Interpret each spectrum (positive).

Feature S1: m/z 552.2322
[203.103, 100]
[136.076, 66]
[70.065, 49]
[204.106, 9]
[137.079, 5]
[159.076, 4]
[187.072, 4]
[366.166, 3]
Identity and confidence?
Tentatively CC(NC(=O)C(N)CC(=O)O)C(=O)NC(Cc1ccc(O)cc1)C(=O)N1CCCC1C(=O)NC(CO)C(=O)O or a related isomer (C24H33N5O10, [M+H]+). Class: Polypeptides. Confidence 0.52. It comes off at 2.3 min.
Possible structures for C24H33N5O10 [M+H]+ (probability): 0.24 CC(NC(=O)C(N)CC(=O)O)C(=O)NC(Cc1ccc(O)cc1)C(=O)N1CCCC1C(=O)NC(CO)C(=O)O; 0.03 NCC(=O)NC(CCC(=O)O)C(=O)NC(Cc1ccc(O)cc1)C(=O)N1CCCC1C(=O)NC(CO)C(=O)O (in silico); 0.73 other

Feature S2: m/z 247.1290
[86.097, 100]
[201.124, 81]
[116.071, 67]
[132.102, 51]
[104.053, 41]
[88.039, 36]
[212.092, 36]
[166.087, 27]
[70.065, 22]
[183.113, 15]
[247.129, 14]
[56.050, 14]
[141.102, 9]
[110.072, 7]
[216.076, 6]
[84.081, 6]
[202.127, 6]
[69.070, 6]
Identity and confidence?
Mass differences fit H2O + NH3 to 212.092, CH2O2 to 201.124, CH2O2 + H2O to 183.113. Tentatively Asp-Ile, CCC(C)C(NC(=O)C(N)CC(=O)O)C(=O)O or a related isomer (C10H18N2O5, [M+H]+). Class: Carboxylic acids and derivatives. Confidence 0.62. It comes off at 1.7 min.
Possible structures for C10H18N2O5 [M+H]+ (probability): 0.62 Asp-Ile, CCC(C)C(NC(=O)C(N)CC(=O)O)C(=O)O; 0.11 aspartylleucine, CC(C)CC(NC(=O)C(N)CC(=O)O)C(=O)O; 0.27 other

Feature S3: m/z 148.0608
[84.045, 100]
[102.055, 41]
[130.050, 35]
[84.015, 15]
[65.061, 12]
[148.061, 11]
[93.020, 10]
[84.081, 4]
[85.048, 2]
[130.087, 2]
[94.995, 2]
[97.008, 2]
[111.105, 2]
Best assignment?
Mass differences fit H2O to 130.050, CH2O2 to 102.055, CH2O2 + H2O to 84.045. Tentatively glutamic acid, NC(CCC(=O)O)C(=O)O (C5H9NO4, [M+H]+). Class: Carboxylic acids and derivatives. Confidence 0.64. It comes off at 1.7 min.
Possible structures for C5H9NO4 [M+H]+ (probability): 0.64 glutamic acid, NC(CCC(=O)O)C(=O)O; 0.04 4,5-dihydroxypyrrolidine-2-carboxylic acid, O=C(O)C1CC(O)C(O)N1; 0.32 other

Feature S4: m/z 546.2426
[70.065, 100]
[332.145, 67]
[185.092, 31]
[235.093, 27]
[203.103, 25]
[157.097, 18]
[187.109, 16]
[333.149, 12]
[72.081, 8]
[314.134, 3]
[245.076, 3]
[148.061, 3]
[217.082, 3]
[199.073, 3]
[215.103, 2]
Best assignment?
Best ion formula, uncertain: C22H36N5O11+. This scan alone may not settle the call. Confidence 0.55. It comes off at 1.7 min.

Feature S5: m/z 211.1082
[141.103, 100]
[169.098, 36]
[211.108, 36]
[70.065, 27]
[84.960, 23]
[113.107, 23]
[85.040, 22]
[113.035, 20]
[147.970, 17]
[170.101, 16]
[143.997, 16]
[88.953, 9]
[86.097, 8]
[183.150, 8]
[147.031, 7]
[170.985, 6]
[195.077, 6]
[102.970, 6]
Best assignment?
Mass differences fit C2H2O to 169.098. The ion is C10H15N2O3+. Class: Carboxylic acids and derivatives. This scan alone may not settle the call. Confidence 0.97. It comes off at 1.6 min.

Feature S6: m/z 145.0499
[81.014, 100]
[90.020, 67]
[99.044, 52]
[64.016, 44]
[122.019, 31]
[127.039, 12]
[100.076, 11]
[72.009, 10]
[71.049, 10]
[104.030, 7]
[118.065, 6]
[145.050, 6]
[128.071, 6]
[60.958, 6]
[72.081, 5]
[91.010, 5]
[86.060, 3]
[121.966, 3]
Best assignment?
Mass differences fit H2O to 127.039, CH2O2 to 99.044. The ion is C6H9O4+. Some main peaks are unassigned, so the spectrum may be mixed. It comes off at 1.8 min.

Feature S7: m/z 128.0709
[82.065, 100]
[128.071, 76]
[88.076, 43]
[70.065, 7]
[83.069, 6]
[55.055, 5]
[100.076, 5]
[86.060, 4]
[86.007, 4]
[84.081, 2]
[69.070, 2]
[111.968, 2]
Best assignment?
Mass differences fit CH2O2 to 82.065. C6H10NO2+; most likely C6H9NO2 as [M+H]+. No structure assigned. Class: Carboxylic acids and derivatives. Confidence 0.82. It comes off at 1.8 min.
Possible structures for C6H9NO2 [M+H]+ (probability): 0.10 2,3,4,5-tetrahydropyridine-2-carboxylic acid, O=C(O)C1CCCC=N1; 0.06 4-methyl-2,3-dihydro-1H-pyrrole-2-carboxylic acid, CC1=CNC(C(=O)O)C1; 0.84 other

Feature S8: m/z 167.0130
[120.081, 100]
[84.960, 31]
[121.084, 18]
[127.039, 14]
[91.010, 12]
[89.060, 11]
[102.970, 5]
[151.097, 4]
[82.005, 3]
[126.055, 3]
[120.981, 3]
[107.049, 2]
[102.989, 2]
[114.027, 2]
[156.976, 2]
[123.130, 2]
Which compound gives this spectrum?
Not annotated. It comes off at 1.7 min.

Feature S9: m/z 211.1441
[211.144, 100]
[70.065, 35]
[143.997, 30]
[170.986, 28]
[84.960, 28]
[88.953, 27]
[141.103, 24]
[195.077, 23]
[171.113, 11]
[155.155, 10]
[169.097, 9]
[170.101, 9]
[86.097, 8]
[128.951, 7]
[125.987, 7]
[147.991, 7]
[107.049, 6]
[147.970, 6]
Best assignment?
Mass differences fit C3H6 to 169.097. C11H19N2O2+; most likely C11H18N2O2 as [M+H]+. No structure assigned. It comes off at 1.8 min.

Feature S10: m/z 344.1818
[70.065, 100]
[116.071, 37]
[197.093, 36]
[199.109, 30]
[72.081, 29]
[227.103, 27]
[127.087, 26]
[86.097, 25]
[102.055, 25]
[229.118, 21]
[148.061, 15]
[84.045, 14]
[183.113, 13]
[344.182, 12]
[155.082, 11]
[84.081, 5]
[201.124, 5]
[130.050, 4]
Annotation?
Likely Pro-Glu-Val, CC(C)C(NC(=O)C(CCC(=O)O)NC(=O)C1CCCN1)C(=O)O or a close isomer (C15H25N3O6, [M+H]+). Confidence 0.71. It comes off at 1.7 min.
Possible structures for C15H25N3O6 [M+H]+ (probability): 0.71 Pro-Glu-Val, CC(C)C(NC(=O)C(CCC(=O)O)NC(=O)C1CCCN1)C(=O)O; 0.29 other

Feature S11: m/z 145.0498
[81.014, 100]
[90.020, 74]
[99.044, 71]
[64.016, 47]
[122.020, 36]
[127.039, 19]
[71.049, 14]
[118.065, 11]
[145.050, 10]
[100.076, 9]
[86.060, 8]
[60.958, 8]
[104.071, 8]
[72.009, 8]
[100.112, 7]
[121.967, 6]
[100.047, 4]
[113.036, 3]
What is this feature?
Mass differences fit H2O to 127.039, CH2O2 to 99.044, C2H2O3 to 71.049. The ion is C6H9O4+. Some main peaks are unassigned, so the spectrum may be mixed. It comes off at 2.1 min.

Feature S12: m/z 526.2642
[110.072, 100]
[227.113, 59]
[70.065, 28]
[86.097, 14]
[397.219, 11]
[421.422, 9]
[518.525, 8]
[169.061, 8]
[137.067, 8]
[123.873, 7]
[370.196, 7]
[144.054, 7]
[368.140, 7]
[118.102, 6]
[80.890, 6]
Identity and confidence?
C22H36N7O8+; most likely C22H35N7O8 as [M+H]+. No structure assigned. This scan alone may not settle the call. Confidence 0.74. It comes off at 1.8 min.
Possible structures for C22H35N7O8 [M+H]+ (probability): 0.10 CCC(C)C(NC(=O)CNC(=O)C(N)CCC(=O)O)C(=O)NC(Cc1cnc[nH]1)C(=O)NC(C)C(=O)O (in silico); 0.06 CC(C)CC(NC(=O)CNC(=O)C(N)CCC(=O)O)C(=O)NC(Cc1cnc[nH]1)C(=O)NC(C)C(=O)O; 0.84 other

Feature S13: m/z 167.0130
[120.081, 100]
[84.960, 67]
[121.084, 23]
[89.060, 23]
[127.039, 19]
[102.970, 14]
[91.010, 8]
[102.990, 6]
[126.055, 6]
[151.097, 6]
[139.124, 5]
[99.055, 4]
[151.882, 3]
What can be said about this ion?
No annotation. It comes off at 1.9 min.

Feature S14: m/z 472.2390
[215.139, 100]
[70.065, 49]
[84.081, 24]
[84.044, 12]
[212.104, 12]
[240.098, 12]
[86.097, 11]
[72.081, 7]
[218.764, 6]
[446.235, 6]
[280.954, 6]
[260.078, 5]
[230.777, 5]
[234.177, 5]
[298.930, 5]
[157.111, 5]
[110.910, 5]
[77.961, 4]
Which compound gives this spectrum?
C20H34N5O8+; most likely C20H33N5O8 as [M+H]+. No structure assigned. This scan alone may not settle the call. Confidence 0.88. It comes off at 1.7 min.
Possible structures for C20H33N5O8 [M+H]+ (probability): 0.06 CCC(C)C(NC(=O)C(CCC(=O)O)NC(=O)C1CCCN1)C(=O)NC(CC(N)=O)C(=O)O (in silico); 0.06 CC(C)CC(NC(=O)C(CCC(=O)O)NC(=O)C1CCCN1)C(=O)NC(CC(N)=O)C(=O)O (in silico); 0.88 other

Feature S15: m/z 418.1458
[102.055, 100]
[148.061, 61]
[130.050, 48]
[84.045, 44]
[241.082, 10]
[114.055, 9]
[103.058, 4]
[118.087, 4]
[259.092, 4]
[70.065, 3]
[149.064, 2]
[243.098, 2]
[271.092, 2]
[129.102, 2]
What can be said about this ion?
C16H24N3O10+; most likely C16H23N3O10 as [M+H]+. No structure assigned. Confidence 0.80. It comes off at 2.0 min.

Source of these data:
Organism or sample type: Staphylococcus aureus
Acquired on: Q Exactive
Study design: Exometabolomics of Staphylococcus aureus USA300 grown in two media, RPMI with 10% LB and cation-adjusted Mueller-Hinton broth.
Preparation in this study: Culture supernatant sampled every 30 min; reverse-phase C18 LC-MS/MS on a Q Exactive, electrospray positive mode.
Sample: method: C18 reverse phase, positive ESI, Q Exactive; medium: RPMI + 10% LB; time: 150 min; material: culture supernatant; strain: USA300
Dataset: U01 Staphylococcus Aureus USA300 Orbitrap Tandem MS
